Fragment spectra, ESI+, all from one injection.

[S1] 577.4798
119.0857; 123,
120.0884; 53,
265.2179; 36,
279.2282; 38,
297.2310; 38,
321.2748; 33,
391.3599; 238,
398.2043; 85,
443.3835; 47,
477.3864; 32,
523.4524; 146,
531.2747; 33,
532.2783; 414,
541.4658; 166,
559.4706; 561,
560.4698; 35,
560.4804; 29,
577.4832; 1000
Best ion formula, uncertain: C36H65O5+. A better scan would help confirm this. RT 3.5 min.

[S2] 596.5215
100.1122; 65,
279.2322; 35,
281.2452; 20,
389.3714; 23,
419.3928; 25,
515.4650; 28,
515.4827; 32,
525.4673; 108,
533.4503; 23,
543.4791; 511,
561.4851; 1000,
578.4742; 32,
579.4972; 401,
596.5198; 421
Best ion formula, uncertain: C36H70NO5+. RT 3.5 min.
Peak formulas, by exact mass: m/z 525.4673 C36H61O2+ (loss of H9NO3); m/z 543.4791 C36H63O3+ (loss of 2 H2O + NH3); m/z 579.4972 C36H67O5+ (loss of NH3); m/z 596.5198 C36H70NO5+ (precursor)

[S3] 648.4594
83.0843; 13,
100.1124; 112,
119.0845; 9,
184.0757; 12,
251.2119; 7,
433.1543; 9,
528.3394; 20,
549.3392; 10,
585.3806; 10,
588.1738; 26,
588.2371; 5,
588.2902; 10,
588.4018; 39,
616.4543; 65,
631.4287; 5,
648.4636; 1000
Best ion formula, uncertain: C34H67NO8P+. RT 3.5 min.
Peak formulas, by exact mass: m/z 100.1124 C6H14N+; m/z 184.0757 C12H10NO+; m/z 588.4018 C31H59NO7P+ (loss of C3H8O); m/z 648.4636 C34H67NO8P+ (precursor)

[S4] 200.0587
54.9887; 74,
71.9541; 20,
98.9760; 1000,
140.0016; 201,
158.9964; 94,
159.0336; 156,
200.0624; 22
Reads as calcium adduct ion (CaC7H14NO3+). RT 3.5 min.

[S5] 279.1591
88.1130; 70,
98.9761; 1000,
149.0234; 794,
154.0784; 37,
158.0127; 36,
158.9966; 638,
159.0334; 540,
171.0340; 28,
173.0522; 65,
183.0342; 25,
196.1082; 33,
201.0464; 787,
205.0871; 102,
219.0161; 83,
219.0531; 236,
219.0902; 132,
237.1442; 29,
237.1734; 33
Reads as calcium adduct ion (CaC10H27N2O4+). RT 3.5 min.

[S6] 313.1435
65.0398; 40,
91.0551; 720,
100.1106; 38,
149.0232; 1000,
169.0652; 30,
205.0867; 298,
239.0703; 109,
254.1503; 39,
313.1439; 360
[M+H]+ of C19H20O4; probably Benzyl butyl phthalate, CCCCOC(=O)c1ccccc1C(=O)OCc1ccccc1 or a near isomer. RT 3.5 min.
Possible structures for C19H20O4 [M+H]+ (probability): Benzyl butyl phthalate, CCCCOC(=O)c1ccccc1C(=O)OCc1ccccc1: 0.45; not listed: 0.55
Peak formulas, by exact mass: m/z 91.0551 C7H7+; m/z 149.0232 C8H5O3+; m/z 205.0867 C12H13O3+; m/z 239.0703 C15H11O3+ (loss of C4H10O); m/z 313.1439 C19H21O4+ (precursor)

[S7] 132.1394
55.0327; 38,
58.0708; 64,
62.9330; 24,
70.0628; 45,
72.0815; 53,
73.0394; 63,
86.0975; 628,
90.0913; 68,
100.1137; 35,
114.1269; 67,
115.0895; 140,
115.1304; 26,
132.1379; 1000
Losses from the precursor: C2H6O to 86.0975. Low-mass fragments fit 90.0913 C4H12NO+, 72.0815 C4H10N+. RT 3.6 min.

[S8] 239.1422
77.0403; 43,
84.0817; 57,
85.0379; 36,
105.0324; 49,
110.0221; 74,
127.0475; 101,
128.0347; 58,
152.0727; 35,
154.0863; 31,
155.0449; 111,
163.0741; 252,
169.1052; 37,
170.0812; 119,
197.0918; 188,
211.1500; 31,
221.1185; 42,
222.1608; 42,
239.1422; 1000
No annotation. RT 3.6 min.

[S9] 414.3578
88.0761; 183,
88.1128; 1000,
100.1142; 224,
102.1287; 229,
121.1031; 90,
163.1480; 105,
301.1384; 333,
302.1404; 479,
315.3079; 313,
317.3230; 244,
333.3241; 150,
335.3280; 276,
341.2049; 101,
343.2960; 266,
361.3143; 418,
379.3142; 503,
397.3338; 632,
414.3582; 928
Ion formula C24H48NO4+; adduct and structure open. A better scan would help confirm this. RT 3.6 min.

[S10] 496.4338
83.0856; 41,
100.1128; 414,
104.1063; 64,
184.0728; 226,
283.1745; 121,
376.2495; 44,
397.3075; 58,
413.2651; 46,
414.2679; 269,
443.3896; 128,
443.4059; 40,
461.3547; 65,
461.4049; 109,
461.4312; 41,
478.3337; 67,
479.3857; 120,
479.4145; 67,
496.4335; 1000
Low-mass fragments fit 104.1063 C5H14NO+, 100.1128 C6H14N+, 83.0856 C6H11+. Often a marker: 104.1063 (choline); isomers are possible. RT 3.6 min.

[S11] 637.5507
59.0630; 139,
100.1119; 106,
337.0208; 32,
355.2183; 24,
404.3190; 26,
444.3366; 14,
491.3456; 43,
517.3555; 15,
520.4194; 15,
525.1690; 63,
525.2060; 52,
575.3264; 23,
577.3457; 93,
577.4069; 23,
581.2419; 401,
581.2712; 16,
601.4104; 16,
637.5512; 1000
Best ion formula, uncertain: C38H73N2O5+. Another ion of the same compound would help confirm this. RT 3.6 min.

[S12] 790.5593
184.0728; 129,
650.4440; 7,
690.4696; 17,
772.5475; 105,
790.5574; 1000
Best ion formula, uncertain: C42H81NO10P+. Class: Glycerophospholipids. RT 3.6 min.
Peak formulas, by exact mass: m/z 184.0728 C5H15NO4P+; m/z 690.4696 C36H69NO9P+; m/z 772.5475 C42H79NO9P+ (loss of H2O); m/z 790.5574 C42H81NO10P+ (precursor)

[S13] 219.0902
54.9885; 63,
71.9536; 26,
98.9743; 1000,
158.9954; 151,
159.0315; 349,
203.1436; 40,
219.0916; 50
Reads as metal adduct ion. RT 3.6 min.

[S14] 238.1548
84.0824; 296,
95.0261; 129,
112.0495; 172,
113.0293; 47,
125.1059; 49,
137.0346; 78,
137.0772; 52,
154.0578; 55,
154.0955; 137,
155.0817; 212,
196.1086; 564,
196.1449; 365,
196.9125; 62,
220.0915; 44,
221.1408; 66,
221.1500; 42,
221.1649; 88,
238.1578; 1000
Losses from the precursor: C2H2O to 196.1449, C3H6 to 196.1086. Low-mass fragments fit 155.0817 C7H11N2O2+. RT 3.6 min.

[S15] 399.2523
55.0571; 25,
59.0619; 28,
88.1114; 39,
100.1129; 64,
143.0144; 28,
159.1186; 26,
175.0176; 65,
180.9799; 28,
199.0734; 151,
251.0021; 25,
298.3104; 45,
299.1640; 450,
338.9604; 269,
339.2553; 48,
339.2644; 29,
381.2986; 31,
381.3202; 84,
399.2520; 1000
Low-mass fragments fit 100.1129 C6H14N+, 88.1114 C5H14N+. RT 3.6 min.

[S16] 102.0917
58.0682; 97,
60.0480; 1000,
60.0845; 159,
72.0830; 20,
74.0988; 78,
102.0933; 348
Best ion formula, uncertain: C5H12NO+. RT 3.6 min.

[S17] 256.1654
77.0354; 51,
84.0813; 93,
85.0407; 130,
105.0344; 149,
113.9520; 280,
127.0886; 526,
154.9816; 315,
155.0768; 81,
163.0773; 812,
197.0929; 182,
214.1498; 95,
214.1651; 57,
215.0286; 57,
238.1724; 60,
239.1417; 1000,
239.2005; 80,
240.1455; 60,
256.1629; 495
Losses from the precursor: C3H9N to 197.0929. Low-mass fragments fit 84.0813 C5H10N+. RT 3.6 min.

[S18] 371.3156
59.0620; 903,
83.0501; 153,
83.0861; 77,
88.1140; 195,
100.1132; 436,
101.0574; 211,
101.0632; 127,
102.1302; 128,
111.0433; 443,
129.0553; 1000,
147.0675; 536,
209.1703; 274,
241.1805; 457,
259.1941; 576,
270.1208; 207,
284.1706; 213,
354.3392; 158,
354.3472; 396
Ion formula C22H43O4+; adduct and structure open. A better scan would help confirm this. RT 3.7 min.

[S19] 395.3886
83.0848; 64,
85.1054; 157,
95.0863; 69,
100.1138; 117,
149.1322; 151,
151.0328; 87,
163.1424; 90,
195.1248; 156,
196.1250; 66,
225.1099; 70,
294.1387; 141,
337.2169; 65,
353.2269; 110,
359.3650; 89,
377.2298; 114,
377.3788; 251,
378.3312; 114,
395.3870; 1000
Best ion formula, uncertain: C26H51O2+. RT 3.7 min.

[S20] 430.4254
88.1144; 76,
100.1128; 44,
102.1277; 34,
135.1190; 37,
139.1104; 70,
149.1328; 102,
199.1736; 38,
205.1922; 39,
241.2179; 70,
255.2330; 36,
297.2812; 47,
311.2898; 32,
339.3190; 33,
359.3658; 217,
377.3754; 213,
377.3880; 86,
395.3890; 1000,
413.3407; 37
C26H56NO3+; most likely C26H52O3 as [M+NH4]+. No structure assigned. A better scan would help confirm this. RT 3.7 min.
Possible structures for C26H52O3 [M+NH4]+ (probability): 18-hydroxyhexacosanoic acid, CCCCCCCCC(O)CCCCCCCCCCCCCCCCC(=O)O: 0.05; 17-hydroxyhexacosanoic acid, CCCCCCCCCC(O)CCCCCCCCCCCCCCCC(=O)O: 0.04; 16-hydroxyhexacosanoic acid, CCCCCCCCCCC(O)CCCCCCCCCCCCCCC(=O)O: 0.04; 20-hydroxyhexacosanoic acid, CCCCCCC(O)CCCCCCCCCCCCCCCCCCC(=O)O: 0.04; 9-hydroxyhexacosanoic acid, CCCCCCCCCCCCCCCCCC(O)CCCCCCCC(=O)O: 0.04; not listed: 0.79
Peak formulas, by exact mass: m/z 149.1328 C11H17+; m/z 359.3658 C26H47+ (loss of H9NO3); m/z 395.3890 C26H51O2+ (loss of H2O + NH3)

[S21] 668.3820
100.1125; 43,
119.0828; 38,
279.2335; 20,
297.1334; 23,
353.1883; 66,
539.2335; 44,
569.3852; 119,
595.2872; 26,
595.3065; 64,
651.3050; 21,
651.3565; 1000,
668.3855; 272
Losses from the precursor: NH3 to 651.3565. RT 3.7 min.

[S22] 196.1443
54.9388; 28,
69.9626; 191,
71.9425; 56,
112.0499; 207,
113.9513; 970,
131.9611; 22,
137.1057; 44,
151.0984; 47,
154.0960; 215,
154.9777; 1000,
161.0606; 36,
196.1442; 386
Best ion formula, uncertain: C10H18N3O+. Another ion of the same compound would help confirm this. Much of the strong signal is not assigned to this ion. RT 3.7 min.

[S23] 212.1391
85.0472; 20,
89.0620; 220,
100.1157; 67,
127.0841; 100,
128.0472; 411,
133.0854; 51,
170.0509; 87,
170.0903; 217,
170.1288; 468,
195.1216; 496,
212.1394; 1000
Losses from the precursor: C2H2O to 170.1288. Low-mass fragments fit 170.1288 C8H16N3O+. RT 3.7 min.

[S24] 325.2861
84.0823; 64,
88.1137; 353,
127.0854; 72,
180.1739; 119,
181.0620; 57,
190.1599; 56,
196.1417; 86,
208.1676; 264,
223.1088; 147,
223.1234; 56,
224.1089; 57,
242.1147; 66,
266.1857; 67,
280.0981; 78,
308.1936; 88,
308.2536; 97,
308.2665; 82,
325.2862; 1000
Best ion formula, uncertain: C19H37N2O2+. A better scan would help confirm this. RT 3.7 min.

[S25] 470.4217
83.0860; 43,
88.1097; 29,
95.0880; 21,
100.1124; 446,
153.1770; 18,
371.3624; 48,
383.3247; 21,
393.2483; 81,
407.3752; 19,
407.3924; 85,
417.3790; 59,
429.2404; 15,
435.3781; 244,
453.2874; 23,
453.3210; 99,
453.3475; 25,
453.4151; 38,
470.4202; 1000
Ion formula C28H56NO4+; adduct and structure open. A better scan would help confirm this. RT 3.7 min.

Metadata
Species: Homo sapiens
Study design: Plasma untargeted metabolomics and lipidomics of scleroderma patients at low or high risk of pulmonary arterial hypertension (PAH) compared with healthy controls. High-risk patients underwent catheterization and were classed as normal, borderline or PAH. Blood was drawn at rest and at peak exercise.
Run details: treatment: peak exercise; clinical group: healthy control; material: plasma; method: reversed-phase LC-MS, positive mode, QTOF
Project: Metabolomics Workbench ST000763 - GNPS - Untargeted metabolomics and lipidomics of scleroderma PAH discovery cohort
